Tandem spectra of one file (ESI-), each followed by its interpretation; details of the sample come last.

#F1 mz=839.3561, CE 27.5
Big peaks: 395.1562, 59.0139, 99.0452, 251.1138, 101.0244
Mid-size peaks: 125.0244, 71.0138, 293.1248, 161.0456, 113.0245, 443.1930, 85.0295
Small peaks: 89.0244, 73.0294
Fragments with one fitting formula: 161.0456 C6H9O5-, 125.0244 C6H5O3-, 113.0245 C5H5O3-, 101.0244 C4H5O3-, 99.0452 C5H7O2-, 89.0244 C3H5O3-, 85.0295 C4H5O2-, 73.0294 C3H5O2-, 71.0138 C3H3O2-, 59.0139 C2H3O2-.

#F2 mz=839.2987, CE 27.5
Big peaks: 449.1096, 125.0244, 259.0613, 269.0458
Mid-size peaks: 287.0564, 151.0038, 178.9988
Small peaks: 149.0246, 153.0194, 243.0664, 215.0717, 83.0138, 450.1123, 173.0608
Fragments with one fitting formula: 125.0244 C6H5O3-, 83.0138 C4H3O2-.

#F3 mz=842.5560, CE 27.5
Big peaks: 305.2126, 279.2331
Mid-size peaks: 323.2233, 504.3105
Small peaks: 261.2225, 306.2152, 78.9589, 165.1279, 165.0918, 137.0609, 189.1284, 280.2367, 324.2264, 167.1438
Best ion formula, uncertain: C45H81NO11P-. Estimated probability 0.60.
Peaks: 261.2225 = C18H29O-; 279.2331 = C18H31O2-; 305.2126 = C19H29O3-; 323.2233 = C19H31O4-; 504.3105 = C25H47NO7P-

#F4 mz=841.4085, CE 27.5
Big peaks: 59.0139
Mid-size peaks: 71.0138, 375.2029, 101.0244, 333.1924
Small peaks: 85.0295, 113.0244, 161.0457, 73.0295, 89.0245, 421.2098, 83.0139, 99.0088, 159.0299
Fragments with one fitting formula: 113.0244 C5H5O3-, 101.0244 C4H5O3-, 85.0295 C4H5O2-, 73.0295 C3H5O2-, 71.0138 C3H3O2-, 59.0139 C2H3O2-.

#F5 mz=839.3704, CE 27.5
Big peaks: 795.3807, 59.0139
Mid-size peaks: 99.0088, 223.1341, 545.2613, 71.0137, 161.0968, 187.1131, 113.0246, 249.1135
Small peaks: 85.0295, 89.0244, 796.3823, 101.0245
Best ion formula, uncertain: C41H59O18-. Estimated probability 0.60.
Peaks: 59.0139 = C2H3O2-; 71.0137 = C3H3O2-; 85.0295 = C4H5O2-; 89.0244 = C3H5O3-; 99.0088 = C4H3O3-; 101.0245 = C4H5O3-; 113.0246 = C5H5O3-; 161.0968 = C11H13O-; 187.1131 = C13H15O-; 223.1341 = C13H19O3-; 249.1135 = C14H17O4-; 545.2613 = C26H41O12-; 795.3807 = C40H59O16- (CO2 lost)

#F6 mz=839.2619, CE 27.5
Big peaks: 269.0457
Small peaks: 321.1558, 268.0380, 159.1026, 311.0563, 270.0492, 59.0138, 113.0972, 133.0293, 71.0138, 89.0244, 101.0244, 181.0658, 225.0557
Best ion formula, uncertain: C38H47O21-. Estimated probability 0.52.
Peaks: 159.1026 = C8H15O3-; 269.0457 = C15H9O5-; 311.0563 = C17H11O6-; 321.1558 = C14H25O8-

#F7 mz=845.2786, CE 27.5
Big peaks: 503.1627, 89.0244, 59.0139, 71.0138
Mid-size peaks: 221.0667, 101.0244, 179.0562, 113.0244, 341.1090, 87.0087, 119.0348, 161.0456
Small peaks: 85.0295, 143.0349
Fragments with one fitting formula: 161.0456 C6H9O5-, 143.0349 C6H7O4-, 119.0348 C4H7O4-, 113.0244 C5H5O3-, 101.0244 C4H5O3-, 89.0244 C3H5O3-, 87.0087 C3H3O3-, 85.0295 C4H5O2-, 71.0138 C3H3O2-, 59.0139 C2H3O2-.

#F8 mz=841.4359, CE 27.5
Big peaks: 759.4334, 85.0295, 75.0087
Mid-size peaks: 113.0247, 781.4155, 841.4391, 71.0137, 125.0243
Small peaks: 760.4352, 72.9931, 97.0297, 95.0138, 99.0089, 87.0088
Precursor loses C2H4O2 to 781.4155. Fragments with one fitting formula: 125.0243 C6H5O3-, 113.0247 C5H5O3-, 97.0297 C5H5O2-, 85.0295 C4H5O2-, 75.0087 C2H3O3-, 72.9931 C2HO3-, 71.0137 C3H3O2-.

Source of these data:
Species named by the depositors: Glycine max
Mass spectrometer: Q Exactive
Dataset: Reference metabolome of Glycine max, several tissues, redundant spectra removed
